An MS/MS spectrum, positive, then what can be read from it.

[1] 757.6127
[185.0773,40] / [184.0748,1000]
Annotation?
C43H86N2O6P+; most likely C43H85N2O6P as [M+H]+. No structure assigned. Class: Sphingolipids. This scan alone may not settle the call. RT 299 s.

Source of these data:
Species: Homo sapiens
Mass spectrometer: maXis
Preparation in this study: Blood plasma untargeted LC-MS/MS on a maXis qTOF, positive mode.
Method: LC-MS/MS positive mode maXis
Material: blood plasma
Time: 000 min after dosing
Treatment: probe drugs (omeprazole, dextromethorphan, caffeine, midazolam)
Clinical group: before antibiotics
Data set: INN - Drug Metabolism Blood
Repository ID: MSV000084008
